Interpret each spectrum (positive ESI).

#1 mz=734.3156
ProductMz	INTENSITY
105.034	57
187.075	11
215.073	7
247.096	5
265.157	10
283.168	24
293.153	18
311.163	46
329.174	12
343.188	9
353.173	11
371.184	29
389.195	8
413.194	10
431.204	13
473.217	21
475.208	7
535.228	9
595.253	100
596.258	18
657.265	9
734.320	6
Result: Assigned ions: 595.253 C33H39O10+, 105.034 C7H5O+. Tentatively C=C1C(OC(C)=O)C(OC(=O)c2ccccc2)C(=O)C(C)(C)C=CC(C)C(=O)C2(OC(C)=O)CC(C)C(OC(C)=O)C2C1OC(=O)c1ccccc1 or a related isomer (C40H44O12, [M+NH4]+). Estimated probability 0.50. tR 522 s.

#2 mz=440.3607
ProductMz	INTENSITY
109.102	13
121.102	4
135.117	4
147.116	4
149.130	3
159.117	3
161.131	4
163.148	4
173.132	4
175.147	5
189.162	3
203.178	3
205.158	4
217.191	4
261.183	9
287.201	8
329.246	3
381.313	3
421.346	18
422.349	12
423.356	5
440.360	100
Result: Mass differences fit H2O to 422.349. Tentative composition C30H47O2+. The selected precursor is its M+1 isotope peak. Estimated probability 0.72. tR 526 s.

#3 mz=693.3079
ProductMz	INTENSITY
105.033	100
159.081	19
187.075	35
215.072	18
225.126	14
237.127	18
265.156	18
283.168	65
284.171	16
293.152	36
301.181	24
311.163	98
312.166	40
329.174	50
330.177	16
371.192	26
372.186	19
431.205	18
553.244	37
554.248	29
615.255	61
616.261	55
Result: Mass differences fit C6H6 to 615.255. Tentative composition C38H46NO11+. The selected precursor is its M+1 isotope peak. Estimated probability 0.83. tR 526 s.

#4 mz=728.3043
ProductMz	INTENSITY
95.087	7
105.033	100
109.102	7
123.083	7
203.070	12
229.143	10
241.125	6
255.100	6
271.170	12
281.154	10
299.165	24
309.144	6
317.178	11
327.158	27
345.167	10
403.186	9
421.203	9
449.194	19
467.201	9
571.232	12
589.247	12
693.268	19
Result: Mass differences fit H2O + NH3 to 693.268. Fragments with one fitting formula: 109.102 C8H13+, 95.087 C7H11+. Formula candidates: C41H46NO11+ (97% of fragment height). tR 531 s.

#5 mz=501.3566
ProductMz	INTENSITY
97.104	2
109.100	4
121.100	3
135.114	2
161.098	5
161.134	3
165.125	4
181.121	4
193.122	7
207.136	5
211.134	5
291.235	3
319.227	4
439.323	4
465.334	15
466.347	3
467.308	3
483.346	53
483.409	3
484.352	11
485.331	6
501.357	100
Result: Mass differences fit H2O to 483.346, 2 H2O to 465.334. Main product ions: 483.346 C31H47O4+, 465.334 C31H45O3+, 193.122 C12H17O2+. Tentative composition C31H49O5+. Estimated probability 0.65. tR 532 s.

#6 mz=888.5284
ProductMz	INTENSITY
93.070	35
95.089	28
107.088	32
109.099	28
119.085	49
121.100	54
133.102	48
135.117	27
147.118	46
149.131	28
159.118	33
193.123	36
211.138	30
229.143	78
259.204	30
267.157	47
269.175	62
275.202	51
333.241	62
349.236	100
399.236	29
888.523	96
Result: Fragments with one fitting formula: 135.117 C10H15+, 93.070 C7H9+. tR 534 s.

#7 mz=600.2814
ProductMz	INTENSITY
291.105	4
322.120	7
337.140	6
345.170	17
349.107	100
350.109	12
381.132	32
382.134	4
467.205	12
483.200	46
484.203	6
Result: Formula candidates: C32H42NO10+ (97% of fragment height). tR 536 s.

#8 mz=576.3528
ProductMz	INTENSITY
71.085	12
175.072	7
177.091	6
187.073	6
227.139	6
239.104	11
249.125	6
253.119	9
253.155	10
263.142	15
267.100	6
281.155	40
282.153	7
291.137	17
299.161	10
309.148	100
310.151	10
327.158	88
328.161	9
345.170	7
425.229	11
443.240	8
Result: Peaks explained: 327.158 C20H23O4+, 309.148 C20H21O3+, 291.137 C20H19O2+, 281.155 C19H21O2+. Tentative composition C32H50NO8+. Estimated probability 0.80. tR 538 s.

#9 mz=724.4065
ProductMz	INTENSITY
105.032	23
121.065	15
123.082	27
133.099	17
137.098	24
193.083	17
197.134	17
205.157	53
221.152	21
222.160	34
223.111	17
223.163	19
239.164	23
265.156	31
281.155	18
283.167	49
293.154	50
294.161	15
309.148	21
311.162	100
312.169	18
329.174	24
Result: Formula candidates: C34H63NO13P+ (95% of fragment height). tR 540 s.

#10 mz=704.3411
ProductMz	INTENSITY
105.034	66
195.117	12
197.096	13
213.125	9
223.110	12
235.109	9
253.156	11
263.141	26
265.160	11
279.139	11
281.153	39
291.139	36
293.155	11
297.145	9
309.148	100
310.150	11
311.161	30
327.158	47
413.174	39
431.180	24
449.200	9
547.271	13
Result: Formula candidates: C40H50NO10+ (100% of fragment height). tR 540 s.

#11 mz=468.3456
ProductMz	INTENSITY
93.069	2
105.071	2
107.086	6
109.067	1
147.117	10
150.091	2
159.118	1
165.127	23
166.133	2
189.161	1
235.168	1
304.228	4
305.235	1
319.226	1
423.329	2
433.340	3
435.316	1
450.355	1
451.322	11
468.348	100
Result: Mass differences fit NH3 to 451.322. Formula candidates: C30H46NO3+ (86% of fragment height); C23H51NO6P+ (87% of fragment height). Under C30H46NO3+: peaks explained: 451.322 C30H43O3+, 304.228 C19H30NO2+, 165.127 C11H17O+, 150.091 C9H12NO+, 147.117 C11H15+, 107.086 C8H11+. tR 544 s.

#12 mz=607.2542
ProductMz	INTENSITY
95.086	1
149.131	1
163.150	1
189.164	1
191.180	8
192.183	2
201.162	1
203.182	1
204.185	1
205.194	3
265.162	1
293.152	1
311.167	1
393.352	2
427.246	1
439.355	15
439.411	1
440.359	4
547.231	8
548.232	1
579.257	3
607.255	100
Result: Mass differences fit CO to 579.257, C2H4O2 to 547.231. Fragments with one fitting formula: 163.150 C12H19+. tR 556 s.

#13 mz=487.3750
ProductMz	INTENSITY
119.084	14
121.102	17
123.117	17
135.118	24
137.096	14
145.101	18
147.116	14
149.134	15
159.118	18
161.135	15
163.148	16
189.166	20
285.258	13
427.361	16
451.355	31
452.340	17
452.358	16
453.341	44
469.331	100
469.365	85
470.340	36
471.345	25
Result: Mass differences fit H2O to 469.365, H2O + NH3 to 452.340, 2 H2O to 451.355. Fragments with one fitting formula: 149.134 C11H17+, 135.118 C10H15+, 123.117 C9H15+. tR 562 s.

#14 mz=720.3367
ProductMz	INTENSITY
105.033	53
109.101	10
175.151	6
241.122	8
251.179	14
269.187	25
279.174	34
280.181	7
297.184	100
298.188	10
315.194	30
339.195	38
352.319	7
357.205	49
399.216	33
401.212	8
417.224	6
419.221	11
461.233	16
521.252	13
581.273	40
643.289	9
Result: Peaks explained: 581.273 C33H41O9+, 357.205 C22H29O4+, 339.195 C22H27O3+, 297.184 C20H25O2+, 279.174 C20H23O+, 105.033 C7H5O+. Tentative composition C40H50NO11+. Estimated probability 0.57. tR 562 s.

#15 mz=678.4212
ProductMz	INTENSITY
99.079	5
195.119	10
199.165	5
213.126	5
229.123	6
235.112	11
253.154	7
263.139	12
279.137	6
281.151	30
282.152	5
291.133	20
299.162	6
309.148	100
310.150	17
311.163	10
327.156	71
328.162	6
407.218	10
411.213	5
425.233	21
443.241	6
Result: Formula candidates: C37H60NO10+ (93% of fragment height). tR 564 s.

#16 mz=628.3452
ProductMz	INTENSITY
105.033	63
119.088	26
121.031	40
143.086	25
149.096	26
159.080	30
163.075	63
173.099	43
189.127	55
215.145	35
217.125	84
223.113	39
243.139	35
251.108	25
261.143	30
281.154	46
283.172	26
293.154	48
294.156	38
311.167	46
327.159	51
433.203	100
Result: Tentative composition C35H50NO9+. Likely class: Prenol lipids. A better scan would help confirm this. Estimated probability 0.88. tR 566 s.

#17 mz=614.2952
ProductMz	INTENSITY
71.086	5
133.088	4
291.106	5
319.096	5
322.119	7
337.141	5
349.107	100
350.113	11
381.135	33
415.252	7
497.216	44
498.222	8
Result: Tentative composition C31H45NNaO10+. Another ion of the same compound would help confirm this. Estimated probability 0.87. tR 566 s.

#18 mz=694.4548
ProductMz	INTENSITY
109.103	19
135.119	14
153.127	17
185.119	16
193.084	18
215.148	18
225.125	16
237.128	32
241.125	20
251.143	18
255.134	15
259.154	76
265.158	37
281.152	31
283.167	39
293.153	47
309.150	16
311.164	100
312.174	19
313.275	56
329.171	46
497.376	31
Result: Fragments with one fitting formula: 109.103 C8H13+. Formula candidates: C38H64NO10+ (96% of fragment height). tR 568 s.

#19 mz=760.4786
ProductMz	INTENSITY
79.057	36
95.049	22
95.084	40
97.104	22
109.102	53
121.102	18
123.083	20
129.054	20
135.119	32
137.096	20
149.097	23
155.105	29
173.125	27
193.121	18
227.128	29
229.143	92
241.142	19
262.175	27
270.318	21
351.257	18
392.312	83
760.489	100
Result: Tentative composition C39H70NO13+. A better scan would help confirm this. Estimated probability 0.52. tR 570 s.

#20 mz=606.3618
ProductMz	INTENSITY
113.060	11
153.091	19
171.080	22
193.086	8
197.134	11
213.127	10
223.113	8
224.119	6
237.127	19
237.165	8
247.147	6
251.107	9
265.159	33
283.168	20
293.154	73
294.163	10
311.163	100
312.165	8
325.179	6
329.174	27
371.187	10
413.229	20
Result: Formula candidates: C33H52NO9+ (100% of fragment height). tR 571 s.

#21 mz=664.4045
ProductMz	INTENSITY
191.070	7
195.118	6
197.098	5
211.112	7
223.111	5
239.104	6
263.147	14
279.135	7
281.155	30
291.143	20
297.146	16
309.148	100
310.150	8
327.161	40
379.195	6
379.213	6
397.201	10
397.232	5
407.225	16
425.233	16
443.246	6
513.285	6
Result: Fragments: 309.148 C20H21O3+, 291.143 C13H23O7+, 281.155 C19H21O2+. Tentative composition C36H58NO10+. Estimated probability 0.57. tR 571 s.

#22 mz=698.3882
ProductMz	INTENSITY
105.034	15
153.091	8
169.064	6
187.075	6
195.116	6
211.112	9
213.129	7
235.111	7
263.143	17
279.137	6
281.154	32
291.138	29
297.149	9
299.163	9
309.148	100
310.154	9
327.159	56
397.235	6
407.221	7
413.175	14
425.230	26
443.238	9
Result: Main product ions: 327.159 C20H23O4+, 309.148 C20H21O3+, 281.154 C19H21O2+. Tentatively CC1=CC23C(=O)C(C=C(CO)C(O)C2(O)C1OC(=O)C(C)C(C)C)C1C(C)(COC(=O)c2ccccc2)C1(OC(=O)C(C)C(C)C)CC3C or a related isomer (C39H52O10, [M+NH4]+). Likely class: Prenol lipids. Estimated probability 0.50. tR 584 s.

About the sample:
Organism: Euphorbia cyparissias
Acquired on: Maxis II q-TOF
Preparation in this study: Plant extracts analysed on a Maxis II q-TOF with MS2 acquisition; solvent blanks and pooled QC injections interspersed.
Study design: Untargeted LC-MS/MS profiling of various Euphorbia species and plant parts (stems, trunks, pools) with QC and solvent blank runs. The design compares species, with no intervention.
Title: Various plant parts
